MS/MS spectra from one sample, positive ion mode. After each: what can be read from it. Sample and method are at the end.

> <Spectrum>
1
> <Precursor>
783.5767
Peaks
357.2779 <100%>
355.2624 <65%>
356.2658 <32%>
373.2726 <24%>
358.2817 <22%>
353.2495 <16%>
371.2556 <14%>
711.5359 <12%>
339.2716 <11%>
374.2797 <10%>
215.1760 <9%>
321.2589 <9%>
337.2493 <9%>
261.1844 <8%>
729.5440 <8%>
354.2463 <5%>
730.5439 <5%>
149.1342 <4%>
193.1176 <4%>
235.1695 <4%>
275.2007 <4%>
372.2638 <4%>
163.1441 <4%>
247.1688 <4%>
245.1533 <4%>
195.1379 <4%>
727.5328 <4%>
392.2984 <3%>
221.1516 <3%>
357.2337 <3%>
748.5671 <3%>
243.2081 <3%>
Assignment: [M+H]+ of C48H78O8; a weak lead is CC(CCC(=O)O)C1CCC2C3C(O)CC4CC(OC(=O)CCC(C)C5CCC6C7C(O)CC8CC(O)CCC8(C)C7CC(O)C56C)CCC4(C)C3CCC12C or something close to it. (p = 0.51). Elutes at 7.6 min.
Peak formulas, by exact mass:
  245.1533: C16H21O2+
  247.1688: C16H23O2+
  261.1844: C17H25O2+
  337.2493: C24H33O+
  353.2495: C17H37O7+
  355.2624: C24H35O2+
  357.2779: C24H37O2+
  371.2556: C24H35O3+
  373.2726: C24H37O3+
  374.2797: C24H38O3+•
  729.5440: C48H73O5+ (loss of 3 H2O)
Chance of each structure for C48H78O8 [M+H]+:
  CC(CCC(=O)O)C1CCC2C3C(O)CC4CC(OC(=O)CCC(C)C5CCC6C7C(O)CC8CC(O)CCC8(C)C7CC(O)C56C)CCC4(C)C3CCC12C: 0.24
  CC(CCC(=O)OC1CCC2(C)C(C1)CC(O)C1C2CC(O)C2(C)C(C(C)CCC(=O)O)CCC12)C1CCC2C3CCC4CC(O)CCC4(C)C3CC(O)C12C: 0.12
  CC(CCC(=O)OC1CCC2(C)C(C1)CC(O)C1C2CC(O)C2(C)C(C(C)CCC(=O)O)CCC12)C1CCC2C3C(O)CC4CC(O)CCC4(C)C3CCC12C: 0.07
  not listed: 0.57

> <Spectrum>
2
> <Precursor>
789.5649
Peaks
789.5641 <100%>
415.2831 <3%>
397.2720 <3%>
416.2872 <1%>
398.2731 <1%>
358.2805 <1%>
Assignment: [M+Na]+ of C48H78O7; probably CC(CCC(=O)O)C1CCC2C3C(O)CC4CC(OC(=O)CCC(C)C5CCC6C7CCC8CC(O)CCC8(C)C7CC(O)C56C)CCC4(C)C3CCC12C or a near isomer. Likely class: Steroids and steroid derivatives. (p = 0.83). Elutes at 8.8 min.
Peak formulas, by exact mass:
  397.2720: C26H37O3+
  415.2831: C26H39O4+
  789.5641: C48H78NaO7+ (precursor)
Chance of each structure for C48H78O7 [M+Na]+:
  CC(CCC(=O)O)C1CCC2C3C(O)CC4CC(OC(=O)CCC(C)C5CCC6C7CCC8CC(O)CCC8(C)C7CC(O)C56C)CCC4(C)C3CCC12C: 0.18
  CC(CCC(=O)OC1CCC2(C)C(CCC3C2CC(O)C2(C)C(C(C)CCC(=O)O)CCC32)C1)C1CCC2C3CCC4CC(O)CCC4(C)C3CC(O)C12C: 0.10
  CC(CCC(=O)OC1CCC2(C)C(C1)CC(O)C1C2CCC2(C)C(C(C)CCC(=O)O)CCC12)C1CCC2C3C(O)CC4CC(O)CCC4(C)C3CCC12C: 0.07
  CC(CCC(=O)OC1CC2CC(O)CCC2(C)C2CCC3(C)C(C(C)CCC(=O)O)CCC3C12)C1CCC2C3C(O)CC4CC(O)CCC4(C)C3CCC12C: 0.04
  CC(CCC(=O)OC1CCC2(C)C(CCC3C2CC(O)C2(C)C(C(C)CCC(=O)O)CCC32)C1)C1CCC2C3C(O)CC4CC(O)CCC4(C)C3CCC12C: 0.03
  not listed: 0.58

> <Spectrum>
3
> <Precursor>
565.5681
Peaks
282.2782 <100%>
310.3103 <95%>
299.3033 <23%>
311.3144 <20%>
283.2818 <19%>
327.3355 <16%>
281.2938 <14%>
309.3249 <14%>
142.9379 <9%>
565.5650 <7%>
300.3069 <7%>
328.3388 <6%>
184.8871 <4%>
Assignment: [M+H]+ of C36H72N2O2; probably N-[2-(hexadecanoylamino)ethyl]octadecanamide, CCCCCCCCCCCCCCCCCC(=O)NCCNC(=O)CCCCCCCCCCCCCCC or a near isomer. Likely class: Fatty Acyls. (p = 0.73). Elutes at 9.5 min.
Peak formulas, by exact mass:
  281.2938: C18H37N2+
  282.2782: C18H36NO+
  299.3033: C18H39N2O+
  309.3249: C20H41N2+
  310.3103: C20H40NO+
  327.3355: C20H43N2O+
  565.5650: C36H73N2O2+ (precursor)
Chance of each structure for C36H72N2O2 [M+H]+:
  N-[2-(hexadecanoylamino)ethyl]octadecanamide, CCCCCCCCCCCCCCCCCC(=O)NCCNC(=O)CCCCCCCCCCCCCCC: 0.73
  not listed: 0.27

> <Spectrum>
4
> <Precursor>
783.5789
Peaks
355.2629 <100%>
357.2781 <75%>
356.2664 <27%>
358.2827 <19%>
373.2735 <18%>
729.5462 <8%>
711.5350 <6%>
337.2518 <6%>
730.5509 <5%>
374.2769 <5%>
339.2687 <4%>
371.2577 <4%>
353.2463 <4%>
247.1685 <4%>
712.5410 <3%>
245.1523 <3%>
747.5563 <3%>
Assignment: [M+H]+ of C48H78O8; a weak lead is CC(CCC(=O)O)C1CCC2C3C(O)CC4CC(OC(=O)CCC(C)C5CCC6C7C(O)CC8CC(O)CCC8(C)C7CC(O)C56C)CCC4(C)C3CCC12C or something close to it. (p = 0.51). Elutes at 8.1 min.
Peak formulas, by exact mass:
  337.2518: C24H33O+
  355.2629: C24H35O2+
  357.2781: C24H37O2+
  371.2577: C24H35O3+
  373.2735: C24H37O3+
Chance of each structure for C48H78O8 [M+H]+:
  CC(CCC(=O)O)C1CCC2C3C(O)CC4CC(OC(=O)CCC(C)C5CCC6C7C(O)CC8CC(O)CCC8(C)C7CC(O)C56C)CCC4(C)C3CCC12C: 0.40
  CC(CCC(=O)OC1CCC2(C)C(C1)CC(O)C1C2CC(O)C2(C)C(C(C)CCC(=O)O)CCC12)C1CCC2C3CCC4CC(O)CCC4(C)C3CC(O)C12C: 0.12
  CC(CCC(=O)OC1CCC2(C)C(C1)CC(O)C1C2CC(O)C2(C)C(C(C)CCC(=O)O)CCC12)C1CCC2C3C(O)CC4CC(O)CCC4(C)C3CCC12C: 0.07
  not listed: 0.41

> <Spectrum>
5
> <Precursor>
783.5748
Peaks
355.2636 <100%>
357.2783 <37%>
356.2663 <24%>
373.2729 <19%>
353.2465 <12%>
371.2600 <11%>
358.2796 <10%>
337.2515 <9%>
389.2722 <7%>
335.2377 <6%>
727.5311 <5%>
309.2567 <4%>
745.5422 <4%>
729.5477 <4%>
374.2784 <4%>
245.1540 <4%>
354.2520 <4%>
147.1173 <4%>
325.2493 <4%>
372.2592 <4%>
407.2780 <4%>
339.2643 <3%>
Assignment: Tentative composition C48H79O8+. This scan alone may not settle the call. Elutes at 7.4 min.

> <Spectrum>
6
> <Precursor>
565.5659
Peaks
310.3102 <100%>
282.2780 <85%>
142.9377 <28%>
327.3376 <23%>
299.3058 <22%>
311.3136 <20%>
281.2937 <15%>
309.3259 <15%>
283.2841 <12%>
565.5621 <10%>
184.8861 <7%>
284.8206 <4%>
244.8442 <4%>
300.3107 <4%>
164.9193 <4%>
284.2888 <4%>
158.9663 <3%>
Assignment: [M+H]+ of C36H72N2O2; probably N-[2-(hexadecanoylamino)ethyl]octadecanamide, CCCCCCCCCCCCCCCCCC(=O)NCCNC(=O)CCCCCCCCCCCCCCC or a near isomer. (p = 0.72). Elutes at 9.4 min.
Peak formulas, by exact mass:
  281.2937: C18H37N2+
  282.2780: C18H36NO+
  299.3058: C18H39N2O+
  309.3259: C20H41N2+
  310.3102: C20H40NO+
  565.5621: C36H73N2O2+ (precursor)
Chance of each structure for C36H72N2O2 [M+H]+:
  N-[2-(hexadecanoylamino)ethyl]octadecanamide, CCCCCCCCCCCCCCCCCC(=O)NCCNC(=O)CCCCCCCCCCCCCCC: 0.72
  not listed: 0.28

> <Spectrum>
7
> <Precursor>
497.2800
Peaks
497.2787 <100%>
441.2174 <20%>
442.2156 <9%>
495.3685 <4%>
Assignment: The ion is C28H43NaO4P+. This ion alone may not settle the call. Elutes at 7.8 min.

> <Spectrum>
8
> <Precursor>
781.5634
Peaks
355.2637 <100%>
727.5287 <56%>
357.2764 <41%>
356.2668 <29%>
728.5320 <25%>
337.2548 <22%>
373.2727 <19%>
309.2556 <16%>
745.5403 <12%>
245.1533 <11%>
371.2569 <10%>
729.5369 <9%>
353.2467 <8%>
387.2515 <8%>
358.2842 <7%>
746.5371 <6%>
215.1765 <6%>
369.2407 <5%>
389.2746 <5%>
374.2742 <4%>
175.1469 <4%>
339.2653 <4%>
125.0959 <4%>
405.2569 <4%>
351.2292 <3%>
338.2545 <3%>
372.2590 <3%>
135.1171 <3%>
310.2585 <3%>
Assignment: The ion is C48H77O8+. Likely class: Steroids and steroid derivatives. (p = 0.99). Elutes at 7.6 min.
Peak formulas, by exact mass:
  175.1469: C13H19+
  245.1533: C16H21O2+
  309.2556: C23H33+
  337.2548: C17H37O6+
  339.2653: C24H35O+
  353.2467: C24H33O2+
  357.2764: C24H37O2+
  369.2407: C24H33O3+
  371.2569: C24H35O3+
  373.2727: C24H37O3+
  387.2515: C24H35O4+
  727.5287: C48H71O5+ (loss of 3 H2O)
  745.5403: C48H73O6+ (loss of 2 H2O)

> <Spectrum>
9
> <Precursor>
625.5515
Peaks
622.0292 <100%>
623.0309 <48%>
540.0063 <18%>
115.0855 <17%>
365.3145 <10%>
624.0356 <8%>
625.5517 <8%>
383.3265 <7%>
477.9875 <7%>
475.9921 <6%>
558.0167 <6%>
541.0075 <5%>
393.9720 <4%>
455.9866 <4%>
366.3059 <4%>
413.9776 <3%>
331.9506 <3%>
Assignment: The ion is C37H73N2O5+. Much of the strong signal is not assigned to this ion. Elutes at 9.3 min.

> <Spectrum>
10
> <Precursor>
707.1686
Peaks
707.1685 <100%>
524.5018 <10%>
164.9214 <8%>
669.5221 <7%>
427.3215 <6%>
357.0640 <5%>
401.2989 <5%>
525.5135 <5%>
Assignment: Reads as siloxane background ion. This scan alone may not settle the call. (p = 0.93). Elutes at 9.3 min.

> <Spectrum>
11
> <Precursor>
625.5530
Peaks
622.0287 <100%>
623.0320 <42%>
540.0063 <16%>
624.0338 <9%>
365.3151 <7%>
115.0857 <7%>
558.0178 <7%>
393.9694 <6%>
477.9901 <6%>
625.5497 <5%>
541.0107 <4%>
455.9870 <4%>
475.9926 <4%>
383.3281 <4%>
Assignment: The ion is C37H73N2O5+. Much of the strong signal is not assigned to this ion. Elutes at 9.2 min.

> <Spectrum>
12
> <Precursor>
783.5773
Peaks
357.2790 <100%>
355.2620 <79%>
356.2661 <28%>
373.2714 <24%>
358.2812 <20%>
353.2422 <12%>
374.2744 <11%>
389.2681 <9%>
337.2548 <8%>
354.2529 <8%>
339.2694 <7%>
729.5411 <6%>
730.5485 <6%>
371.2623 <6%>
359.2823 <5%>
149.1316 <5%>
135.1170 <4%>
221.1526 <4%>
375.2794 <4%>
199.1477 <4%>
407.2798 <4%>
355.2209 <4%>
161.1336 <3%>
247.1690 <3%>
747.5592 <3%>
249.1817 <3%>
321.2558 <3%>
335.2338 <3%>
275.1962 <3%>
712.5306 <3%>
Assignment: Tentative composition C48H79O8+. Elutes at 7.5 min.

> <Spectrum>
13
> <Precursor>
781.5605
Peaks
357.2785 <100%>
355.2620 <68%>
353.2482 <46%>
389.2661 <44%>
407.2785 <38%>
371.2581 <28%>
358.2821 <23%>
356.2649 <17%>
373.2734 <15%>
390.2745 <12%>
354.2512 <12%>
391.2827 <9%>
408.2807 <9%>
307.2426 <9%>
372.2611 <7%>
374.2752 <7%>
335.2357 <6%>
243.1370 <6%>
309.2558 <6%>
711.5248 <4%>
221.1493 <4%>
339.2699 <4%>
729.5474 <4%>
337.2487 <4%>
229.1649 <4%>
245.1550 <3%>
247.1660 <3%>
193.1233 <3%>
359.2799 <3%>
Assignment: Tentative composition C48H77O8+. This scan alone may not settle the call. (p = 0.82). Elutes at 7.8 min.
Peak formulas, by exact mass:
  243.1370: C16H19O2+
  309.2558: C23H33+
  335.2357: C24H31O+
  355.2620: C24H35O2+
  357.2785: C24H37O2+
  371.2581: C24H35O3+
  373.2734: C24H37O3+
  389.2661: C24H37O4+
  390.2745: C24H38O4+•
  391.2827: C24H39O4+
  407.2785: C24H39O5+

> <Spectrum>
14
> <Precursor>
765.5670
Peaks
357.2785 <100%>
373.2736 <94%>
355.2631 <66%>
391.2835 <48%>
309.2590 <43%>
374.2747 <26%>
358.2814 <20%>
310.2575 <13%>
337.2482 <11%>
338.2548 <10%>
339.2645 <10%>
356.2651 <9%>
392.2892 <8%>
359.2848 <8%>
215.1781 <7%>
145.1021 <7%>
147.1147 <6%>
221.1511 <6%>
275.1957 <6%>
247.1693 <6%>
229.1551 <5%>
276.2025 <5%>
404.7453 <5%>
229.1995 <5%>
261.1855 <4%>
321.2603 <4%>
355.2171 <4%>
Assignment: Tentative composition C48H77O7+. (p = 0.76). Elutes at 8.6 min.
Peak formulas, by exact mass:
  215.1781: C16H23+
  221.1511: C14H21O2+
  247.1693: C16H23O2+
  321.2603: C17H37O5+
  339.2645: C24H35O+
  355.2631: C24H35O2+
  357.2785: C24H37O2+
  373.2736: C24H37O3+
  391.2835: C24H39O4+

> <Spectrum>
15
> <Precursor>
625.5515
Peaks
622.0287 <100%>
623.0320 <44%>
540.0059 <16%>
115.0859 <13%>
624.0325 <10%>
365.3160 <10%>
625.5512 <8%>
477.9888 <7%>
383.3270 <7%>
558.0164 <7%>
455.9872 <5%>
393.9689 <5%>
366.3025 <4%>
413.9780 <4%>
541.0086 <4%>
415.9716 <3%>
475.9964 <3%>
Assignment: The ion is C37H73N2O5+. Much of the strong signal is not assigned to this ion. Elutes at 9.3 min.

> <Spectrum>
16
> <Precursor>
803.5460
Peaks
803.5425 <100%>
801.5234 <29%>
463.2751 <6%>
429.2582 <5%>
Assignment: Tentative composition C48H76NaO8+. This ion alone may not settle the call. Elutes at 7.7 min.

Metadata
Organism: Homo sapiens
MS platform: maXis
Study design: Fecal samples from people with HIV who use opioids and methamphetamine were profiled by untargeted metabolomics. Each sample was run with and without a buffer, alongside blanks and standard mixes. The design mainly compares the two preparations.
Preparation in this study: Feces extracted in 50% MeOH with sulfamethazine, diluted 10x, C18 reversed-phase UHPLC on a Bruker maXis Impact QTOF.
Method: C18 RP-UHPLC, Bruker maXis Impact
Material: feces
Extract: 50% methanol
Treatment: no buffer
Clinical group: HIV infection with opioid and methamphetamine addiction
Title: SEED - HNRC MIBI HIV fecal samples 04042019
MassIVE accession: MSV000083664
